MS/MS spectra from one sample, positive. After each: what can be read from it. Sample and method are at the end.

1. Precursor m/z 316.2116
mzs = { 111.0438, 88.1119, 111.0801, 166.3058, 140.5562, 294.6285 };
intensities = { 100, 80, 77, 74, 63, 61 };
ion = ["C6H7O2+", "C5H14N+", "C7H11O+", "", "", ""]
What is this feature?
Ion formula C16H30NO5+; adduct and structure open. The spectrum may be mixed. Eluted at 11 s. Energy setting: 30.

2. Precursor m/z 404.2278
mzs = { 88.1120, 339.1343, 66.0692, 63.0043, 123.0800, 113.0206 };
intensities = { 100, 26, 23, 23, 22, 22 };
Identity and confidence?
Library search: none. No confident formula. Small ions: 123.0800 C8H11O+, 88.1120 C5H14N+. The spectrum may be mixed. Eluted at 29 s. Energy setting: 30.

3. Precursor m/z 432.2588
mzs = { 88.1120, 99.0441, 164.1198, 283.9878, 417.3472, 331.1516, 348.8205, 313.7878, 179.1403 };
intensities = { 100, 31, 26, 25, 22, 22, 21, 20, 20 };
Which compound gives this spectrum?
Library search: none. No confident formula. Small ions: 99.0441 C5H7O2+, 88.1120 C5H14N+. The spectrum may be mixed. Eluted at 4 s. Energy setting: 30.

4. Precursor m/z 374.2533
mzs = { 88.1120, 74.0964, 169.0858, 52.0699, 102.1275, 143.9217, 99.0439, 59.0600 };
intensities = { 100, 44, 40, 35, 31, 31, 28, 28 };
ion = ["C5H14N+", "C4H12N+", "C9H13O3+", "", "C6H16N+", "", "C5H7O2+", ""]
Which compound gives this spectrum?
Tentative composition C19H36NO6+. A better scan would help confirm this. The spectrum may be mixed. Eluted at 5 s. Energy setting: 30.

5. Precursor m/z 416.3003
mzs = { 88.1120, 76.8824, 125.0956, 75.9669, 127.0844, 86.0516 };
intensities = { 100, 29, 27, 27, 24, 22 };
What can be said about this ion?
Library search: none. Ranked ion formulas (unconfirmed): C22H42NO6+, score 0.55. Assuming C22H42NO6+: assigned ions: 125.0956 C8H13O+, 88.1120 C5H14N+. The spectrum may be mixed. Eluted at 10 s. Energy setting: 30.

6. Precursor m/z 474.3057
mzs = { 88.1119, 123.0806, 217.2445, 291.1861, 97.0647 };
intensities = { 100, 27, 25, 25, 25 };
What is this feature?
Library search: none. No confident formula. Small ions: 123.0806 C8H11O+, 97.0647 C6H9O+, 88.1119 C5H14N+. The spectrum may be mixed. Eluted at 10 s. Energy setting: 30.

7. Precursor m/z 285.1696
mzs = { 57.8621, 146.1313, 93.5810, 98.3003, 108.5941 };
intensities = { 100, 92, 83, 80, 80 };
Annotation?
Tentative composition C15H25O5+. This ion alone may not settle the call. Some main peaks are unassigned, so the spectrum may be mixed. Eluted at 11 s. Energy setting: 30.

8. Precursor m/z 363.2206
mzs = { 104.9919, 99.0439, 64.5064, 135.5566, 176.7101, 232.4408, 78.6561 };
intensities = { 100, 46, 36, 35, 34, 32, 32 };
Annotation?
Ion formula C17H32NO7+; adduct and structure open. The selected precursor is its M+1 isotope peak. The spectrum may be mixed. Eluted at 4 s. Energy setting: 30.

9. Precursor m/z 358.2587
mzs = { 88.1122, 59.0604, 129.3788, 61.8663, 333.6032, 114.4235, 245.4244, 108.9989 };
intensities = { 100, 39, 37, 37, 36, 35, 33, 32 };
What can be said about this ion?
Tentative composition C19H36NO5+. Some main peaks are unassigned, so the spectrum may be mixed. The spectrum may be mixed. Eluted at 34 s. Energy setting: 30.

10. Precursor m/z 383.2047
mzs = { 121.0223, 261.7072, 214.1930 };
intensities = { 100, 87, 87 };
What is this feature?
Tentative composition C18H32NaO7+. This ion alone may not settle the call. The spectrum may be mixed. Eluted at 8 s. Energy setting: 30.

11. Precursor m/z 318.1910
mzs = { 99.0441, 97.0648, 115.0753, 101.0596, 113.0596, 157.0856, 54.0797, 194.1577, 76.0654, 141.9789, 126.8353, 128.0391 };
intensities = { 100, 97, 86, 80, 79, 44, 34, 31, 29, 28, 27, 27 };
ion = ["C5H7O2+", "C6H9O+", "C6H11O2+", "C5H9O2+", "C6H9O2+", "C8H13O3+", "", "", "", "", "", ""]
Identity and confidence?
Tentative composition C15H28NO6+. Eluted at 7 s. Energy setting: 30.

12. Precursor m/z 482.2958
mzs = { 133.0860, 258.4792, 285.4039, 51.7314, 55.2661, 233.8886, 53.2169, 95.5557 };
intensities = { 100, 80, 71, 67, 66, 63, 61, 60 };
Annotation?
Ion formula C22H44NO10+; adduct and structure open. A better scan would help confirm this. Some main peaks are unassigned, so the spectrum may be mixed. The spectrum may be mixed. Eluted at 34 s. Energy setting: 30.

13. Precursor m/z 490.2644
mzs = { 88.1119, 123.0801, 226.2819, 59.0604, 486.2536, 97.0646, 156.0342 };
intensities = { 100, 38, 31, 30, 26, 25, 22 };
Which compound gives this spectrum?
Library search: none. No confident formula. Small ions: 123.0801 C8H11O+, 97.0646 C6H9O+, 88.1119 C5H14N+, 59.0604 C2H7N2+. The spectrum may be mixed. Eluted at 14 s. Energy setting: 30.

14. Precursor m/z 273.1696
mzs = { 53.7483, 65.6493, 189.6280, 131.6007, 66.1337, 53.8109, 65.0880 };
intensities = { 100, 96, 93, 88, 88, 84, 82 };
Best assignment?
Tentative composition C14H25O5+. This ion alone may not settle the call. Some main peaks are unassigned, so the spectrum may be mixed. The spectrum may be mixed. Eluted at 8 s. Energy setting: 30.

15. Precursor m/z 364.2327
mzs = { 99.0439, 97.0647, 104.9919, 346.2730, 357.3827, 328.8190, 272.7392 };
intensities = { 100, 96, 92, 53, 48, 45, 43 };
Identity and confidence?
Tentative composition C17H34NO7+. This ion alone may not settle the call. Some main peaks are unassigned, so the spectrum may be mixed. Eluted at 2 s. Energy setting: 30.

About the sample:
Acquired on: Thermo Orbitrap ID-X Tribrid
Sample: run type: pooled QC; method: positive mode lipidomics, C18; material: Worms; chromatography: Reversed phase; Thermo Accucore Vanquish C18+ UHPLC (100 x 2.1mm, 1.5um)
Title: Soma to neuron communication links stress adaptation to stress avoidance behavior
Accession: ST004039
